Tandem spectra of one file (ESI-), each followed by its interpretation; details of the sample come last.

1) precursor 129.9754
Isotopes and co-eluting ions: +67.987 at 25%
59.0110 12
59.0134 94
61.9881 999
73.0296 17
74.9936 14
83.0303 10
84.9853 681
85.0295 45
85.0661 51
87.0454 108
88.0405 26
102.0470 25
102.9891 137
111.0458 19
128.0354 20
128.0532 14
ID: No formula scored well. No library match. Elutes at 414 s. Energy setting: 40.

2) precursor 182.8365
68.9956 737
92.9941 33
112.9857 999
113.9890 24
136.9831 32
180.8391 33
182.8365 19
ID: Likely inorganic or metal-containing ion. The spectrum may be mixed. Elutes at 410 s. Energy setting: 40.

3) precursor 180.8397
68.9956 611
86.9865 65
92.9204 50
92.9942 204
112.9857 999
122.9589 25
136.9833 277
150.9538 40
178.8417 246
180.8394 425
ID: Likely inorganic or metal-containing ion. The spectrum may be mixed. Elutes at 412 s. Energy setting: 40.

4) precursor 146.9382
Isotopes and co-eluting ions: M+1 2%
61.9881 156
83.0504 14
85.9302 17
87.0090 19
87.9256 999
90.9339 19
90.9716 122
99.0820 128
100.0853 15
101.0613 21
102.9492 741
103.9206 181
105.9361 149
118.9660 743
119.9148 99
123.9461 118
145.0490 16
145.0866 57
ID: Likely inorganic or metal-containing ion. Elutes at 411 s. Energy setting: 40.

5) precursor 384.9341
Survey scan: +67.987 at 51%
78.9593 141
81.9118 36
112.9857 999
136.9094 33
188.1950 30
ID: Reads as salt cluster ion (C6O6F9Na2-). This scan alone may not settle the call. Elutes at 413 s. Energy setting: 40.

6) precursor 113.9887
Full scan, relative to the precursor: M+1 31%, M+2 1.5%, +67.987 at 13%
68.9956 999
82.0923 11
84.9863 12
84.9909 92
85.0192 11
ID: Likely Trifluoroacetic acid, O=C(O)C(F)(F)F (C2HF3O2, [M-H]-). What was isolated is the M+1 isotope of that ion. Elutes at 410 s. Energy setting: 40.

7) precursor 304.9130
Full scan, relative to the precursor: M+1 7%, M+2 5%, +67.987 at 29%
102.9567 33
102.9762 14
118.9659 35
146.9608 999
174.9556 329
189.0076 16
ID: Likely inorganic or metal-containing ion. Elutes at 409 s. Energy setting: 40.

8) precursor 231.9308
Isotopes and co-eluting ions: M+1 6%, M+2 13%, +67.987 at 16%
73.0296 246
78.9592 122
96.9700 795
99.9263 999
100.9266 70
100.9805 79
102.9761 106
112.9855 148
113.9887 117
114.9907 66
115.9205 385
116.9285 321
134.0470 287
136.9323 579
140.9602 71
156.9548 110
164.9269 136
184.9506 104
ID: Likely inorganic or metal-containing ion. Elutes at 408 s. Energy setting: 40.

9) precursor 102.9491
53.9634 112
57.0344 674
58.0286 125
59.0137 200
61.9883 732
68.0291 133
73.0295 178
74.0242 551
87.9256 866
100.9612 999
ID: No formula scored well. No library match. The spectrum may be mixed. Elutes at 414 s. Energy setting: 40.

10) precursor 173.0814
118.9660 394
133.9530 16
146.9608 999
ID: Tentative composition C8H13O4-. Much of the strong signal is not assigned to this ion. The spectrum may be mixed. Elutes at 411 s. Energy setting: 40.

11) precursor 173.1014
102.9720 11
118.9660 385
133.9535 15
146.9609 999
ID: Likely inorganic or metal-containing ion. The spectrum may be mixed. Elutes at 410 s. Energy setting: 40.

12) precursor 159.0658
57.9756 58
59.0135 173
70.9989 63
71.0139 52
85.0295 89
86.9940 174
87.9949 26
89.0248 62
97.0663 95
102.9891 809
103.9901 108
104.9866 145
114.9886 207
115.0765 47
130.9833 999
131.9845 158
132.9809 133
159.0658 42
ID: Tentative composition C7H11O4-. The call may need more than this one scan. Much of the strong signal is not assigned to this ion. The spectrum may be mixed. Elutes at 413 s. Energy setting: 40.

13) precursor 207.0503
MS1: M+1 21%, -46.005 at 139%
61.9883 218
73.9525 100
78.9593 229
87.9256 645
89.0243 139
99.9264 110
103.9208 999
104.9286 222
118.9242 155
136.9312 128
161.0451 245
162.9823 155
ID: Tentative composition C7H11O7-. Much of the strong signal is not assigned to this ion. Elutes at 412 s. Energy setting: 40.

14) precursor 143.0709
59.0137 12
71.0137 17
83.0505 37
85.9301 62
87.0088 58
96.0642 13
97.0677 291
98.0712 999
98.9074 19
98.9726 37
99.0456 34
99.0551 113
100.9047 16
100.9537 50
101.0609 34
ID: The ion is C7H11O3-. Much of the strong signal is not assigned to this ion. The spectrum may be mixed. Elutes at 408 s. Energy setting: 40.

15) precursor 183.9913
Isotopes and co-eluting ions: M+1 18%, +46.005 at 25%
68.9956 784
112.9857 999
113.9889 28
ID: Likely 1,1,1,3,3,3-hexafluoropropane-2,2-diol, OC(O)(C(F)(F)F)C(F)(F)F (C3H2F6O2, [M-H]-). What was isolated is the M+1 isotope of that ion. Elutes at 412 s. Energy setting: 40.

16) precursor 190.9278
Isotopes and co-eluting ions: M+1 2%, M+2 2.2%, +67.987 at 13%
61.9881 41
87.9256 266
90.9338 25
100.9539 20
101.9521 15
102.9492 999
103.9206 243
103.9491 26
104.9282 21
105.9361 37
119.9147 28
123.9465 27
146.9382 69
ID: Likely inorganic or metal-containing ion. Elutes at 410 s. Energy setting: 40.

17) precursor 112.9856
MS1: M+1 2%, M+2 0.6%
68.9956 999 CF3- loss of CO2
69.9988 15
84.9446 12
84.9910 81 CF3O- loss of CO
112.9857 48 C2F3O2- precursor
ID: Likely Trifluoroacetic acid, O=C(O)C(F)(F)F (C2HF3O2, [M-H]-). This scan alone may not settle the call. Elutes at 409 s. Energy setting: 40.
Structure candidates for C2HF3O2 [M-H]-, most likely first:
- Trifluoroacetic acid, O=C(O)C(F)(F)F 77%
- none of these 23%

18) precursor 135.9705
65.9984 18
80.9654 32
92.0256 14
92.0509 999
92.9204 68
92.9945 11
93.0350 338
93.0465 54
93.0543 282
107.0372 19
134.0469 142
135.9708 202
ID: Tentative composition C2H2NO4S-. This scan alone may not settle the call. Much of the strong signal is not assigned to this ion. The spectrum may be mixed. Elutes at 412 s. Energy setting: 40.

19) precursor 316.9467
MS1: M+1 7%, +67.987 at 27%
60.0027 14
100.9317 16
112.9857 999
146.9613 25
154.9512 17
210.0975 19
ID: Likely inorganic or metal-containing ion. Elutes at 411 s. Energy setting: 40.

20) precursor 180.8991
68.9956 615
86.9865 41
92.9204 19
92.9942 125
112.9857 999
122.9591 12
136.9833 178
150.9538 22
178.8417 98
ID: Likely inorganic or metal-containing ion. The spectrum may be mixed. Elutes at 411 s. Energy setting: 40.

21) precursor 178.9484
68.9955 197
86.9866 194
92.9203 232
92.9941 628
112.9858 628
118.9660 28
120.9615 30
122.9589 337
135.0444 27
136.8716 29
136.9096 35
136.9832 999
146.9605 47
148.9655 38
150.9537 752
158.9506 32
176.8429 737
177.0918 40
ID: Likely inorganic or metal-containing ion. The spectrum may be mixed. Elutes at 413 s. Energy setting: 40.

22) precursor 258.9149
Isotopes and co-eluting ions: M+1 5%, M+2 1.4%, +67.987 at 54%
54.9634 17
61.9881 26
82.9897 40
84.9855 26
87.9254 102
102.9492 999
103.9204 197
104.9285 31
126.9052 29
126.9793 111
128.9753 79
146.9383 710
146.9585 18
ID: Likely inorganic or metal-containing ion. Elutes at 413 s. Energy setting: 40.

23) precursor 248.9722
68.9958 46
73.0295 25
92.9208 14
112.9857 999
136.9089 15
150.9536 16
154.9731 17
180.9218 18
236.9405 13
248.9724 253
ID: Likely inorganic or metal-containing ion. The spectrum may be mixed. Elutes at 408 s. Energy setting: 40.

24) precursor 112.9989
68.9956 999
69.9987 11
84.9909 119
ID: Likely formula C3H2N2O3 ([M-H]-, ion C3HN2O3-). Much of the strong signal is not assigned to this ion. The spectrum may be mixed. Elutes at 412 s. Energy setting: 40.

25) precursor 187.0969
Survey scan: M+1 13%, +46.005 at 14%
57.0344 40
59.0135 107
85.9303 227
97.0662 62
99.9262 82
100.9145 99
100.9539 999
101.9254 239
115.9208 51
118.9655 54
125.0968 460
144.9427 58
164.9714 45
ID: The ion is C9H15O4-. Much of the strong signal is not assigned to this ion. Elutes at 411 s. Energy setting: 40.

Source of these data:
Sample origin: Caenorhabditis elegans
Fraction: 4.5-5 min
Method: negative mode
Treatment: heat shock
Sample metadata: fractionation: fraction 4.5-5 min
Data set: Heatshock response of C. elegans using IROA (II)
